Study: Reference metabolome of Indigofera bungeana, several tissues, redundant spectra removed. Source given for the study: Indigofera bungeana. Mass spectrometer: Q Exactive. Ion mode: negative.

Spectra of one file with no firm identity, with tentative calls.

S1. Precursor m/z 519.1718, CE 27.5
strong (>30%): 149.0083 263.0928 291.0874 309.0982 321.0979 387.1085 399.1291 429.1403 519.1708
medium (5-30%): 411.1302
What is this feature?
Tentatively CCCC(=O)c1c(O)c(C2OC(CO)C(O)C(O)C2O)c(O)c(C2OC(CO)C(O)C(O)C2O)c1O or a related isomer (C22H32O14, [M-H]-). Likely class: Organooxygen compounds. Confidence 0.51.
Structure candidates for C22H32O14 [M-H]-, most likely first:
  CCCC(=O)c1c(O)c(C2OC(CO)C(O)C(O)C2O)c(O)c(C2OC(CO)C(O)C(O)C2O)c1O: 39%
  other: 61%
Annotated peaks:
  149.0083 C4H5O6-
  263.0928 C14H15O5-
  291.0874 C15H15O6-
  309.0982 C15H17O7-
  321.0979 C16H17O7-
  387.1085 C20H19O8-
  399.1291 C18H23O10-
  411.1302 C19H23O10-
  429.1403 C19H25O11- (C3H6O3 lost)
  519.1708 C22H31O14- precursor

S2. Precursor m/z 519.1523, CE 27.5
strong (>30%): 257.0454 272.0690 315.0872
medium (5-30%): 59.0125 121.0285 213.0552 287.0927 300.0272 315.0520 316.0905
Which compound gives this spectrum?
Ranked ion formulas (unconfirmed): C26H23N4O8-, score 0.21.

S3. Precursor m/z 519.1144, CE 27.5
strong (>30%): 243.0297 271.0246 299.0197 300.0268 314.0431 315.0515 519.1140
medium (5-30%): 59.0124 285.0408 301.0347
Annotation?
Tentatively isorhamnetin 3-(6''-acetylgalactoside), COc1cc(-c2oc3cc(O)cc(O)c3c(=O)c2OC2OC(COC(C)=O)C(O)C(O)C2O)ccc1O or a related isomer (C24H24O13, [M-H]-). Likely class: Flavonoids. Confidence 0.52.
Structure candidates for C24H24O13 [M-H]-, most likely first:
  isorhamnetin 3-(6''-acetylgalactoside), COc1cc(-c2oc3cc(O)cc(O)c3c(=O)c2OC2OC(COC(C)=O)C(O)C(O)C2O)ccc1O: 19%
  other: 81%
Annotated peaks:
  243.0297 C13H7O5-
  285.0408 C15H9O6-
  300.0268 C15H8O7-•
  301.0347 C15H9O7-
  314.0431 C16H10O7-•
  315.0515 C16H11O7-
  519.1140 C24H23O13- precursor

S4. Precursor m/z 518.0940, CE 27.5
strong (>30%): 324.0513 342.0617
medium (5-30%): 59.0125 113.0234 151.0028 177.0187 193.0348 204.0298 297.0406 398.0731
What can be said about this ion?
Ion formula probably C23H20NO13-. Confidence 0.59.
Annotated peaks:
  177.0187 C9H5O4-
  193.0348 C6H9O7-
  204.0298 C10H6NO4-
  297.0406 C16H9O6-
  324.0513 C17H10NO6-
  342.0617 C17H12NO7-
  398.0731 C16H16NO11-

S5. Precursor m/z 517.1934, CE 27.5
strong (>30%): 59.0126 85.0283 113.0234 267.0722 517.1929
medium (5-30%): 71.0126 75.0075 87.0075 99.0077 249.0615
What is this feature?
Ranked ion formulas (unconfirmed): C24H29N4O9-, score 0.18.

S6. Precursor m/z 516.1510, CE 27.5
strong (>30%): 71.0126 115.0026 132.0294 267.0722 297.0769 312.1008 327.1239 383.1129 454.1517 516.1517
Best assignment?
No confident match or formula.

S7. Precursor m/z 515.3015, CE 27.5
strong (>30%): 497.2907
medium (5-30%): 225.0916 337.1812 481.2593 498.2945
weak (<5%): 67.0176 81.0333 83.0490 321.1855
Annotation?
Likely formula C30H44O7 ([M-H]-, ion C30H43O7-). Confidence 0.86.
Structure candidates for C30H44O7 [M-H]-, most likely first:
  COC1CC(OC2CCC3(C)C(CCC4C3CCC3(C)C(C5=CC(=O)OC5)=CCC43O)C2)OC(C)C1O: 11%
  Adynerin, COC1CC(OC2CCC3(C)C(CCC45OC46CCC(C4=CC(=O)OC4)C6(C)CCC35)C2)OC(C)C1O: 5%
  COC1CC(OC2CCC3(C)C(CCC4C5C(O)C=C(C6=CC(=O)OC6)C5(C)CCC43)C2)OC(C)C1O: 4%
  other: 80%
Annotated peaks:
  225.0916 C15H13O2-
  337.1812 C22H25O3-
  481.2593 C29H37O6- (CH6O lost)
  497.2907 C30H41O6- (H2O lost)

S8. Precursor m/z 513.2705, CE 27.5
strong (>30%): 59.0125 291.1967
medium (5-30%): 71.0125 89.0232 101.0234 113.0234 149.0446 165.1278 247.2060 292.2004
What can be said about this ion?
Ion formula probably C26H41O10-. This spectrum alone may not be enough to confirm it.

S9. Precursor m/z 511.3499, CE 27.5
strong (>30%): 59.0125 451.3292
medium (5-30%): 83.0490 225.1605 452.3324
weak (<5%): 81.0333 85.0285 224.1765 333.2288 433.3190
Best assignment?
Ion formula probably C26H47N4O6-. Likely class: Lactams. Confidence 0.85.
Annotated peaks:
  225.1605 C12H21N2O2-
  433.3190 C24H41N4O3- (C2H6O3 lost)
  451.3292 C24H43N4O4- (C2H4O2 lost)

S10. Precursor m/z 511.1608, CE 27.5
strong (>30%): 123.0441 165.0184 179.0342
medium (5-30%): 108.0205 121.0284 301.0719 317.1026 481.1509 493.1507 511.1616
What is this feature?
Losses from the precursor: H2O to 493.1507, CH2O to 481.1509. Fragments with one fitting formula: 108.0205 C4H2N3O-.

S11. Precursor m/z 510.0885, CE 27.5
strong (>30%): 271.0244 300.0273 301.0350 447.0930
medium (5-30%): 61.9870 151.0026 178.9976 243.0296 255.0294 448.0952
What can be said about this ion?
Ion formula probably C21H20NO14-. Confidence 0.58.
Annotated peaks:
  243.0296 C13H7O5-
  300.0273 C15H8O7-•
  301.0350 C15H9O7-

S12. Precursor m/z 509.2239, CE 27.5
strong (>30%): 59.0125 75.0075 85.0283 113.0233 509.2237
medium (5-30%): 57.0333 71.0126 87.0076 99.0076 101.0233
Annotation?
Likely formula C22H38O13 ([M-H]-, ion C22H37O13-).

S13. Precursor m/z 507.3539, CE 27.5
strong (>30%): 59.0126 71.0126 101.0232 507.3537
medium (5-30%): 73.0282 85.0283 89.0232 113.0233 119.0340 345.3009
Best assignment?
Losses from the precursor: C6H10O5 to 345.3009. Ranked ion formulas (unconfirmed): C27H47N4O5-, score 0.42.

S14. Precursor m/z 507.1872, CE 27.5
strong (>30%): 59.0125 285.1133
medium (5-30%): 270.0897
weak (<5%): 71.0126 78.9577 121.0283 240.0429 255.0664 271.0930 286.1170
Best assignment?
Composition C25H31O11-; not identified further.

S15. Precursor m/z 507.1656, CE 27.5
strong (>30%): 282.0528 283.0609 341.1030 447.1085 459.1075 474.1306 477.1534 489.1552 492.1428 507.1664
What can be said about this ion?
Ion formula probably C28H27O9-. Confidence 0.83.
Structure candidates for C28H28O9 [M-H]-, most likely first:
  COc1cc(C2Oc3c(OC)cc(C4Oc5c(OC)cc(C=O)cc5C4CO)cc3C2CO)ccc1O: 19%
  other: 81%
Annotated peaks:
  282.0528 C16H10O5-•
  283.0609 C16H11O5-
  341.1030 C19H17O6-
  447.1085 C25H19O8- (C3H8O lost)
  459.1075 C26H19O8- (C2H8O lost)
  489.1552 C28H25O8- (H2O lost)
  492.1428 C27H24O9-•
  507.1664 C28H27O9- precursor
